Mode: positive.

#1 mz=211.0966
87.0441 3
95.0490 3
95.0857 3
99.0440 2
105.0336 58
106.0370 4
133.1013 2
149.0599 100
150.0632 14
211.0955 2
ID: Tentatively 2-(2-Hydroxyethoxy)ethyl benzoate, O=C(OCCOCCO)c1ccccc1 or a related isomer (C11H14O4, [M+H]+). Likely class: Benzene and substituted derivatives. Confidence 0.52. Elutes at 0.4 min.
Peaks:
  211.0955 precursor
  149.0599 C9H9O2+ (loss of C2H6O2)
  105.0336 C7H5O+ (loss of C4H10O3)
Structure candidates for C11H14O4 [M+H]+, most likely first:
  2-(2-Hydroxyethoxy)ethyl benzoate, O=C(OCCOCCO)c1ccccc1, p=0.44
  not listed, p=0.56

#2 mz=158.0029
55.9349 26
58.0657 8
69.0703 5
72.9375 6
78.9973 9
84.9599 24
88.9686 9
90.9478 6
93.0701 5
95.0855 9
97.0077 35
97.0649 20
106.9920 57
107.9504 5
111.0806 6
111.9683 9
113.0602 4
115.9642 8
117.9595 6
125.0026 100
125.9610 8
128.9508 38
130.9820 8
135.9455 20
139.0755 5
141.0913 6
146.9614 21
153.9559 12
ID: Not annotated. Elutes at 0.4 min.

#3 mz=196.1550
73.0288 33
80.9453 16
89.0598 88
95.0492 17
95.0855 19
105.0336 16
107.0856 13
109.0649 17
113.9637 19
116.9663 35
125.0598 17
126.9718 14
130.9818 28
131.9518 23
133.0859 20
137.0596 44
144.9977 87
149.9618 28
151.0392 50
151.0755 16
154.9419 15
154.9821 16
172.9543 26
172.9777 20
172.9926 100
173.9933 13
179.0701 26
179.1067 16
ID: The ion is C8H22NO4+. This scan alone may not settle the call. Much of the strong signal is not assigned to this ion. Elutes at 0.4 min.

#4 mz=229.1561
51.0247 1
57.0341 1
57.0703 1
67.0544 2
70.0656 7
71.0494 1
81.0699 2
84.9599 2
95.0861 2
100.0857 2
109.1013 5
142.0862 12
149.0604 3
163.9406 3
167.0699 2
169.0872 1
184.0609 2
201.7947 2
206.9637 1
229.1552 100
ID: [M]+ of C11H21N2O3; best candidate, uncertain: Tmap, CC(C(=O)N1CCCC1C(=O)[O-])[N+](C)(C)C. Likely class: Carboxylic acids and derivatives. This scan alone may not settle the call. Confidence 0.63. Elutes at 0.4 min.
Peaks:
  229.1552 precursor
  142.0862 C7H12NO2+ (loss of C4H9NO)
  109.1013 C8H13+ (loss of C3H8N2O3)
  95.0861 C7H11+ (loss of C4H10N2O3)
  81.0699 C6H9+ (loss of C5H12N2O3)
  71.0494 C4H7O+ (loss of C7H14N2O2)
  70.0656 C4H8N+ (loss of C7H13NO3)
  67.0544 C5H7+ (loss of C6H14N2O3)
  57.0703 C4H9+ (loss of C7H12N2O3)
  57.0341 C3H5O+ (loss of C8H16N2O2)
Structure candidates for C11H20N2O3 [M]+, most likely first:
  Tmap, CC(C(=O)N1CCCC1C(=O)[O-])[N+](C)(C)C, p=0.63
  not listed, p=0.37

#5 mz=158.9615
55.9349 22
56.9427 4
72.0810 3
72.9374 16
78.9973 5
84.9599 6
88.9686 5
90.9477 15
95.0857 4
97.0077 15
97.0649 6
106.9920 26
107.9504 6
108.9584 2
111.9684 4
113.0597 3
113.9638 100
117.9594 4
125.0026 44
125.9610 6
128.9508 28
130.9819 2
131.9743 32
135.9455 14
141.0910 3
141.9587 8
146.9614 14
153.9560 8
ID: Likely inorganic or metal-containing ion. Confidence 0.80. Elutes at 0.4 min.

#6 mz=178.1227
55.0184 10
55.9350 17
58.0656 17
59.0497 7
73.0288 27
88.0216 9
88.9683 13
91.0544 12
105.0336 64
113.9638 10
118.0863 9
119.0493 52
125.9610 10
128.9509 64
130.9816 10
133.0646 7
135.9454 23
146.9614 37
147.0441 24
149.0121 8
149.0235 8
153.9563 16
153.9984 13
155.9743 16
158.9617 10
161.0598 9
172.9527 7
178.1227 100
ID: The ion is C11H16NO+. Much of the strong signal is not assigned to this ion. Elutes at 0.4 min.

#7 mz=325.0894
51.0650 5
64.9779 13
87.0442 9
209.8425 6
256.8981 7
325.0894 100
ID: Best ion formula, uncertain: C13H18NaO8+. This scan alone may not settle the call. Elutes at 0.4 min.

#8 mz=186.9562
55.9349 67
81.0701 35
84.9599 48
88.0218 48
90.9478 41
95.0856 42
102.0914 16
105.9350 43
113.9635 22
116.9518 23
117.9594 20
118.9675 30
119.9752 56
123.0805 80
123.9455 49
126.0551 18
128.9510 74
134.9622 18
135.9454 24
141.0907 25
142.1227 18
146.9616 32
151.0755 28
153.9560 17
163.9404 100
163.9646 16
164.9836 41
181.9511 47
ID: Likely inorganic or metal-containing ion. Confidence 0.80. Elutes at 0.5 min.

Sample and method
Instrument: Q Exactive
Study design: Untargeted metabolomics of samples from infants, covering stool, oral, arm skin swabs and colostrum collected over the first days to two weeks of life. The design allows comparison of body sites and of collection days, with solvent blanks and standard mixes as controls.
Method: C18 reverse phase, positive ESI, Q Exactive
Run type: blank
MassIVE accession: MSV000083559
